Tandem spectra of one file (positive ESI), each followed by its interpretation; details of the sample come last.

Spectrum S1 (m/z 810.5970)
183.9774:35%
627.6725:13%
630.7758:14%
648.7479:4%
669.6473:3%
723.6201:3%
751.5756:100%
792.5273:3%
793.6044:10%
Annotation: Ion formula probably C46H85NO8P+. Some main peaks are unassigned, so the spectrum may be mixed. tR 78.1 min.

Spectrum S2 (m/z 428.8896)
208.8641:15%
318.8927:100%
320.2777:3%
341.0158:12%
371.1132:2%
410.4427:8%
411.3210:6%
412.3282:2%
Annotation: Likely inorganic or metal-containing ion. This scan alone may not settle the call. Confidence 0.78. tR 78.2 min.

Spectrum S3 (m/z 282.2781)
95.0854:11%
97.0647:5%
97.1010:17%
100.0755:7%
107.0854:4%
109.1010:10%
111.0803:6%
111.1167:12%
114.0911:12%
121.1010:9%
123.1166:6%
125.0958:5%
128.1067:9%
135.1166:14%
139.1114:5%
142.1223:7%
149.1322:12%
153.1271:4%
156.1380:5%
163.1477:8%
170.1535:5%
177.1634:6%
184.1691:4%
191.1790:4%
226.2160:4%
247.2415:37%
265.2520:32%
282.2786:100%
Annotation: Tentatively the lipid FA 18:1 amide (C18H35NO, [M+H]+). Confidence 0.53. tR 78.2 min.
Fragment ions: 282.2786 = C18H36NO+ precursor | 265.2520 = C18H33O+ (loss of NH3) | 247.2415 = C18H31+ (loss of H2O + NH3) | 226.2160 = C14H28NO+ (loss of C4H8) | 184.1691 = C11H22NO+ (loss of C7H14) | 170.1535 = C10H20NO+ | 156.1380 = C9H18NO+ | 153.1271 = C10H17O+ | 149.1322 = C11H17+ | 142.1223 = C8H16NO+ | 139.1114 = C9H15O+ | 135.1166 = C10H15+ | 128.1067 = C7H14NO+ | 125.0958 = C8H13O+ | 123.1166 = C9H15+ | 121.1010 = C9H13+ | 114.0911 = C6H12NO+ | 111.1167 = C8H15+ | 111.0803 = C7H11O+ | 109.1010 = C8H13+ | 107.0854 = C8H11+ | 100.0755 = C5H10NO+ | 97.1010 = C7H13+ | 97.0647 = C6H9O+ | 95.0854 = C7H11+

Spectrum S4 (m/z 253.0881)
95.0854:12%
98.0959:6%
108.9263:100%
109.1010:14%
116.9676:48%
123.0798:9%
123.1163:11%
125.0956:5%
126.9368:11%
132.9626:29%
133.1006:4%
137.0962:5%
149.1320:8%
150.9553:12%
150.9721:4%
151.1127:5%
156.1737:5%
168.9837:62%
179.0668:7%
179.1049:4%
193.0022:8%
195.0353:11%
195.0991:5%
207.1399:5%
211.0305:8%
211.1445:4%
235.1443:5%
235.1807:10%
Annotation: Low-mass fragments fit 149.1320 C11H17+, 123.1163 C9H15+, 109.1010 C8H13+, 95.0854 C7H11+. tR 78.3 min.

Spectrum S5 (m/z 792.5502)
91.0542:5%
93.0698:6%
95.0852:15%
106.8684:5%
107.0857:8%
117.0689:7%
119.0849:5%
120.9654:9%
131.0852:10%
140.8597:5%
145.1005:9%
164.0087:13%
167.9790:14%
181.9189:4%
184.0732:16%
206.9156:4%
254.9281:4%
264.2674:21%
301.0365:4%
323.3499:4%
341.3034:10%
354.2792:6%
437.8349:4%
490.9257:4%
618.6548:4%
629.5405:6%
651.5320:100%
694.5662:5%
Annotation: The ion is C45H79NO8P+. tR 78.3 min.

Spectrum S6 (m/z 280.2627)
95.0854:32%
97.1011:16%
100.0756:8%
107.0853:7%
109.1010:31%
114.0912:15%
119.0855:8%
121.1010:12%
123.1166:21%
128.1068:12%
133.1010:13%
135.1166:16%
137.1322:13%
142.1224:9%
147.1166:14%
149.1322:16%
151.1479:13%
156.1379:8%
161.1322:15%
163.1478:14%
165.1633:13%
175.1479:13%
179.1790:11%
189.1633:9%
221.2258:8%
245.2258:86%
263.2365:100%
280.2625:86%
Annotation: C18H34NO+; most likely C18H33NO as [M+H]+. No structure assigned. Class: Fatty Acyls. Confidence 0.88. tR 78.4 min.
Fragment ions: 280.2625 = C18H34NO+ precursor | 263.2365 = C18H31O+ (loss of NH3) | 245.2258 = C18H29+ (loss of H2O + NH3) | 221.2258 = C16H29+ (loss of C2H5NO) | 179.1790 = C13H23+ | 165.1633 = C12H21+ | 163.1478 = C12H19+ | 156.1379 = C9H18NO+ | 151.1479 = C11H19+ | 149.1322 = C11H17+ | 147.1166 = C11H15+ | 142.1224 = C8H16NO+ | 137.1322 = C10H17+ | 135.1166 = C10H15+ | 133.1010 = C10H13+ | 128.1068 = C7H14NO+ | 123.1166 = C9H15+ | 121.1010 = C9H13+ | 119.0855 = C9H11+ | 114.0912 = C6H12NO+ | 109.1010 = C8H13+ | 107.0853 = C8H11+ | 100.0756 = C5H10NO+ | 97.1011 = C7H13+ | 95.0854 = C7H11+

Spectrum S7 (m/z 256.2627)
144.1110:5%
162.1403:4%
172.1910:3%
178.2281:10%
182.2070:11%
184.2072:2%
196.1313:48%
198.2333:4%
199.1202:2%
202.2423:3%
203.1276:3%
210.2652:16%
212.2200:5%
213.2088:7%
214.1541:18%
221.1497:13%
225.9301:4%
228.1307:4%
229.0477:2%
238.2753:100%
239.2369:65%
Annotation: Ion formula probably C16H34NO+. tR 78.5 min.

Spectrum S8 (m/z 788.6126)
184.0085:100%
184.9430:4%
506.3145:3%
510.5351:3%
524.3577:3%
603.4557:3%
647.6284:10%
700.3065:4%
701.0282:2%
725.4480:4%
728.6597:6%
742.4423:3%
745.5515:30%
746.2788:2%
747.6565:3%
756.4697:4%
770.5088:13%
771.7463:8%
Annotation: Ion formula probably C44H87NO8P+. tR 78.6 min.

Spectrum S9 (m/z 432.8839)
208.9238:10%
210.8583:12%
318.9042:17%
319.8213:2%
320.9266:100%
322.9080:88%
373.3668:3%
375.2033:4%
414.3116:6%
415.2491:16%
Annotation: Likely inorganic or metal-containing ion. This scan alone may not settle the call. Confidence 0.78. tR 78.6 min.

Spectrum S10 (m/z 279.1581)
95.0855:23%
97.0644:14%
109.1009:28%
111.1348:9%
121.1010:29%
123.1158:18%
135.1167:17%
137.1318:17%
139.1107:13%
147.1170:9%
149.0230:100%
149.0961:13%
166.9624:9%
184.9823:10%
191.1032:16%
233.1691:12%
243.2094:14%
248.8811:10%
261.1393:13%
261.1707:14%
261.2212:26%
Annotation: C16H23O4+; most likely C16H22O4 as [M+H]+. No structure assigned. Class: Benzene and substituted derivatives. Confidence 0.82. tR 78.6 min.
Structure candidates for C16H22O4 [M+H]+, most likely first: Dibutyl phthalate, CCCCOC(=O)c1ccccc1C(=O)OCCCC (0.09) | Octyl hydrogen phthalate, CCCCCCCCOC(=O)c1ccccc1C(=O)O (0.03) | other (0.88)
Fragment ions: 149.0961 = C10H13O+ | 149.0230 = C8H5O3+ | 147.1170 = C11H15+ | 139.1107 = C9H15O+ | 137.1318 = C10H17+ | 135.1167 = C10H15+ | 123.1158 = C9H15+ | 121.1010 = C9H13+ | 109.1009 = C8H13+ | 97.0644 = C6H9O+ | 95.0855 = C7H11+

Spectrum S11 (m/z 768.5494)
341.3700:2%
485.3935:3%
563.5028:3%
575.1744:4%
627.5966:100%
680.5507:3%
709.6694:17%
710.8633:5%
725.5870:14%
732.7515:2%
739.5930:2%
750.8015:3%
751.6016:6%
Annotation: Ion formula probably C43H79NO8P+. This scan alone may not settle the call. Confidence 0.72. tR 78.7 min.
Fragment ions: 627.5966 = C42H77NO2+•

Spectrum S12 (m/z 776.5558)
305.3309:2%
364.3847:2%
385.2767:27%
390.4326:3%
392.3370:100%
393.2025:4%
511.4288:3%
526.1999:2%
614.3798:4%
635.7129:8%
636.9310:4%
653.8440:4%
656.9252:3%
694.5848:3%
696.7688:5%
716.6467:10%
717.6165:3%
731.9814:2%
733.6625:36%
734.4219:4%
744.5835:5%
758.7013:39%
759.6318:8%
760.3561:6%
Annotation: Ion formula probably C45H79NO7P+. tR 78.7 min.

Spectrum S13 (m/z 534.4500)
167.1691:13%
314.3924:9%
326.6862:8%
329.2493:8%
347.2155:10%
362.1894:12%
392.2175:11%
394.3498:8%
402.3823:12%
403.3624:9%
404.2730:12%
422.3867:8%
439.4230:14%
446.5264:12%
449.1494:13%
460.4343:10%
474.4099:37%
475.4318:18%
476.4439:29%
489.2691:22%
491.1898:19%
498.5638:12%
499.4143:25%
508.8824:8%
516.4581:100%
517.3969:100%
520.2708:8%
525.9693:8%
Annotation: Ion formula probably C33H60NO4+. tR 78.7 min.

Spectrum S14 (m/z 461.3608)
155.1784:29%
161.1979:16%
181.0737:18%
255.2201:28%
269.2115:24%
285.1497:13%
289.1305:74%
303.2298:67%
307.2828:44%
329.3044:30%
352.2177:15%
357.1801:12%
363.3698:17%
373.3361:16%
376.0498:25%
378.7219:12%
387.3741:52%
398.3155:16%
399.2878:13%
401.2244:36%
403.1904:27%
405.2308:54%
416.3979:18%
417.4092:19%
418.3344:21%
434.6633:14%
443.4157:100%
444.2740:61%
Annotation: Ion formula probably C29H49O4+. tR 78.7 min.

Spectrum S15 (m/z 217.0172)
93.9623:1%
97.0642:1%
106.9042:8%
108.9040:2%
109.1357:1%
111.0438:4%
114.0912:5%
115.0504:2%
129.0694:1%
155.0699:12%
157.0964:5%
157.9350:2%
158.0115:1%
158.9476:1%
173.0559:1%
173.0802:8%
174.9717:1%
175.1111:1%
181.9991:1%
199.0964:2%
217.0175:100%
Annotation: Low-mass fragments fit 111.0438 C6H7O2+. tR 78.7 min.

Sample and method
Sample origin: Mus musculus
Acquired on: LTQ Orbitrap Velos
Preparation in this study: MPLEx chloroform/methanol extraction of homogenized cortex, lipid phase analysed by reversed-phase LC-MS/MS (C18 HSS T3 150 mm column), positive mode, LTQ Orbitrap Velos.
Sample metadata: material: brain cortex; time: 2 days; treatment: wild-type West Nile virus; strain: C57BL/6J; extract: MPLEx chloroform/methanol, lipid phase; method: LC-MS/MS lipidomics, positive mode, C18 150 mm
Project: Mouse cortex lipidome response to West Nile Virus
